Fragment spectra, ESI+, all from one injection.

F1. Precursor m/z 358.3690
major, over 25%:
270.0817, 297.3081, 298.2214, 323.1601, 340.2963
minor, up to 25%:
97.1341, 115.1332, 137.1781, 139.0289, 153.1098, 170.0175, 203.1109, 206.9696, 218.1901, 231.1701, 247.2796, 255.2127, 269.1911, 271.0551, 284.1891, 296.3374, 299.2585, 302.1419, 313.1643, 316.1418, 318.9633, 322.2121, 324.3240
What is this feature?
Tentative composition C22H48NO2+. Much of the strong signal is not assigned to this ion. Retention 12.1 min.

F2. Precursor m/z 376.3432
major, over 25%:
95.0863 [C7H11+], 97.0652 [C6H9O+], 98.1053, 107.0479, 109.1020 [C8H13+], 111.1175 [C8H15+], 121.1018 [C9H13+], 122.0976, 123.0812 [C8H11O+], 123.1174 [C9H15+], 132.8962, 133.0867, 138.0922, 151.1487 [C11H19+], 164.1079, 221.8746, 236.7272, 236.8058, 240.1107, 358.2413, 358.2780
Which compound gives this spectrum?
Tentative composition C21H46NO4+. This ion alone may not settle the call. Retention 12.1 min.

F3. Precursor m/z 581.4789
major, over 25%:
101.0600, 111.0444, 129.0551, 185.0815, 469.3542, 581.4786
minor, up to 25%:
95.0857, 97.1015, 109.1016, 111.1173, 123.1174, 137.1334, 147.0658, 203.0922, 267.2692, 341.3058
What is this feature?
Tentative formulas, best first: C35H65O6+ 0.89. If C35H65O6+: main product ions: 469.3542 C27H49O6+, 341.3058 C21H41O3+, 267.2692 C18H35O+, 203.0922 C9H15O5+, 185.0815 C9H13O4+, 147.0658 C6H11O4+, 137.1334 C10H17+, 129.0551 C6H9O3+, 123.1174 C9H15+, 111.1173 C8H15+, 111.0444 C6H7O2+, 109.1016 C8H13+, 101.0600 C5H9O2+, 97.1015 C7H13+, 95.0857 C7H11+. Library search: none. Retention 12.1 min.

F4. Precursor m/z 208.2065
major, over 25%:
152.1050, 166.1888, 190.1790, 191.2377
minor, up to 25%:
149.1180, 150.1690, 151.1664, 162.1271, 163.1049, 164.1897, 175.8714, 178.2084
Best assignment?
Tentative composition C14H26N+. Much of the strong signal is not assigned to this ion. Retention 12.1 min.

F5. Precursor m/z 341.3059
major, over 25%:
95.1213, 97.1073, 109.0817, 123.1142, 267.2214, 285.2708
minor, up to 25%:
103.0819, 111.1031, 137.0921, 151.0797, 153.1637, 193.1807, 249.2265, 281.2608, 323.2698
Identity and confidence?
Tentative composition C21H41O3+. A better scan would help confirm this. Much of the strong signal is not assigned to this ion. Retention 12.1 min.

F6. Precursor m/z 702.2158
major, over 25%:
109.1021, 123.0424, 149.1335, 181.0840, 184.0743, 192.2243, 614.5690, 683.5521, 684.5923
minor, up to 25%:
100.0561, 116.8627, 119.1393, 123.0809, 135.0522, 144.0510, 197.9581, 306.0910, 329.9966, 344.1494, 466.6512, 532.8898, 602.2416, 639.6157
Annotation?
Small ions: 149.1335 C11H17+, 123.0809 C8H11O+, 109.1021 C8H13+. No formula scored well. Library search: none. Retention 12.1 min.

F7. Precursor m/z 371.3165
major, over 25%:
101.0600 [C5H9O2+], 111.0444 [C6H7O2+], 129.0550 [C6H9O3+], 285.0108, 355.0715
minor, up to 25%:
91.0577, 115.8483, 123.0418, 123.1172, 147.0657 [C6H11O4+], 181.0840, 183.0632, 195.1000, 196.0636, 209.0790, 255.1225, 267.0002, 283.1149, 313.1572
What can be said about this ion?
Tentative composition C22H43O4+. A better scan would help confirm this. Retention 12.2 min.

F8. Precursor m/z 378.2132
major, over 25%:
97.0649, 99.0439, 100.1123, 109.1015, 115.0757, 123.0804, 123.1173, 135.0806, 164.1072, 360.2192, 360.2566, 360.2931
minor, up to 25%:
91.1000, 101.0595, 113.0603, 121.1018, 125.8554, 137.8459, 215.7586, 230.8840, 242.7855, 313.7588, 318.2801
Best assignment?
Small ions: 123.1173 C9H15+, 121.1018 C9H13+, 115.0757 C6H11O2+, 113.0603 C6H9O2+, 109.1015 C8H13+, 100.1123 C6H14N+. No formula scored well. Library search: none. Retention 12.2 min.

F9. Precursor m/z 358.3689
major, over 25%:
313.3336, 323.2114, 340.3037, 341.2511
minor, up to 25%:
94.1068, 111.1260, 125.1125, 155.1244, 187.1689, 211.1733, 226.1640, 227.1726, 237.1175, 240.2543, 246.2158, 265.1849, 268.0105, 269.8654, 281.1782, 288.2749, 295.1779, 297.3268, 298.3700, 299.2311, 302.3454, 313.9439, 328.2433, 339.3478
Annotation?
Tentative composition C22H48NO2+. Retention 12.2 min.

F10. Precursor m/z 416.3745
major, over 25%:
109.1020 [C8H13+], 111.0447 [C6H7O2+], 113.0599 [C6H9O2+], 115.0759 [C6H11O2+], 119.0860 [C9H11+], 123.0809 [C8H11O+], 129.0556 [C6H9O3+], 133.8451, 151.1488 [C11H19+], 153.0921 [C9H13O2+], 159.8253, 209.0786, 210.0834, 256.1260, 303.9501, 319.1951, 345.9803, 364.6848
minor, up to 25%:
111.1496, 120.0902, 152.1069 [C9H14NO+], 174.8521
Annotation?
Tentative composition C24H50NO4+. Likely class: Fatty Acyls. Retention 12.2 min.

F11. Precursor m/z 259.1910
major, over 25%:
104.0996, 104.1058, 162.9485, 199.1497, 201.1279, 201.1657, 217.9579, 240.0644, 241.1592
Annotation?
Tentative composition C14H27O4+. A better scan would help confirm this. Retention 12.2 min.

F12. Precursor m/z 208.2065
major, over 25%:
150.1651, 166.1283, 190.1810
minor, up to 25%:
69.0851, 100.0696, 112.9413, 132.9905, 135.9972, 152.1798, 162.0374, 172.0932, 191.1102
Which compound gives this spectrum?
Tentative composition C14H26N+. Much of the strong signal is not assigned to this ion. Retention 12.2 min.

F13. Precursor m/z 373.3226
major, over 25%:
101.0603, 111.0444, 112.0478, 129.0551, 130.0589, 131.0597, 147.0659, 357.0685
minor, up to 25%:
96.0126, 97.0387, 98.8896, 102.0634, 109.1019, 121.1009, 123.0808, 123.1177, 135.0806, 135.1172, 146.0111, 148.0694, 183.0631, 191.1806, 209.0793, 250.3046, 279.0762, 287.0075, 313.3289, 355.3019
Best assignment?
Small ions: 147.0659 C6H11O4+, 135.1172 C10H15+, 129.0551 C6H9O3+, 123.1177 C9H15+, 123.0808 C8H11O+, 121.1009 C9H13+, 111.0444 C6H7O2+, 109.1019 C8H13+, 101.0603 C5H9O2+. No formula scored well. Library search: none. Retention 12.2 min.

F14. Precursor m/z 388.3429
major, over 25%:
91.0547 [C7H7+], 95.0860 [C7H11+], 101.0599 [C5H9O2+], 109.1019 [C8H13+], 119.0860 [C9H11+], 121.1021 [C9H13+], 123.0813 [C8H11O+], 126.0528, 127.0761 [C7H11O2+], 150.1477, 169.0873 [C9H13O3+], 249.1595, 256.1246, 296.3333 [C20H42N+ (C2H4O4 lost)], 358.0741, 370.2429, 370.3138, 373.6899, 386.0609
Best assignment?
Tentative composition C22H46NO4+. Retention 12.3 min.

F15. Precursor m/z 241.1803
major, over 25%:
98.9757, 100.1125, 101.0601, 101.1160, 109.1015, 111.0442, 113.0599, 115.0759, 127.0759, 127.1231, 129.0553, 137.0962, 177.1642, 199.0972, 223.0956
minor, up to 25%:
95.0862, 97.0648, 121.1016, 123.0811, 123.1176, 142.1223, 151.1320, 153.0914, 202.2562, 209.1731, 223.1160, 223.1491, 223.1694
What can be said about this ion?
Tentative composition C14H25O3+. Retention 12.3 min.

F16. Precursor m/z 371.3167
major, over 25%:
101.0600 [C5H9O2+], 111.0444 [C6H7O2+], 129.0551 [C6H9O3+]
minor, up to 25%:
147.0656 [C6H11O4+]
Annotation?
Likely Di(2-ethylhexyl) adipate, CCCCC(CC)COC(=O)CCCCC(=O)OCC(CC)CCCC (C22H42O4, [M+H]+). Likely class: Fatty Acyls. Retention 12.3 min.
Possible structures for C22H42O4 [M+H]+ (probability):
  Di(2-ethylhexyl) adipate, CCCCC(CC)COC(=O)CCCCC(=O)OCC(CC)CCCC (0.75)
  Dioctyl adipate, CCCCCCCCOC(=O)CCCCC(=O)OCCCCCCCC (0.07)
  something else (0.18)

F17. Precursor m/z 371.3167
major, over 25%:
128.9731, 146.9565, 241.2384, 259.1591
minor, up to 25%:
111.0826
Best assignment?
The ion is C22H43O4+. A better scan would help confirm this. Much of the strong signal is not assigned to this ion. Retention 12.3 min.

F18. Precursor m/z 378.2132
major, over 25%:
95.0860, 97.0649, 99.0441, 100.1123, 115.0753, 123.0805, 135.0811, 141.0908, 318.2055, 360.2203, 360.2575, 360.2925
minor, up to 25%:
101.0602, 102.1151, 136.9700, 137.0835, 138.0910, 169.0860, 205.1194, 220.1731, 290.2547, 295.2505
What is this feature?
Small ions: 135.0811 C9H11O+, 101.0602 C5H9O2+, 100.1123 C6H14N+, 95.0860 C7H11+. No formula scored well. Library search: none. Retention 12.3 min.

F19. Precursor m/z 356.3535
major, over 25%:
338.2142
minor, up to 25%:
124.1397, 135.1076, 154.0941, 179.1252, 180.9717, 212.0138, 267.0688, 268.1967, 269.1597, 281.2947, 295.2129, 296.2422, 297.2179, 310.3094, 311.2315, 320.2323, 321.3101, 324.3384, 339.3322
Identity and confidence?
Tentative composition C22H46NO2+. Much of the strong signal is not assigned to this ion. Retention 12.3 min.

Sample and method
Organism: Homo sapiens
MS platform: LTQ Orbitrap Velos
Material: cells
Strain: HEK293T-ACE2
Treatment: SARS-CoV-2 infection (USA-WA1/2020)
Time: 24 h
Dataset: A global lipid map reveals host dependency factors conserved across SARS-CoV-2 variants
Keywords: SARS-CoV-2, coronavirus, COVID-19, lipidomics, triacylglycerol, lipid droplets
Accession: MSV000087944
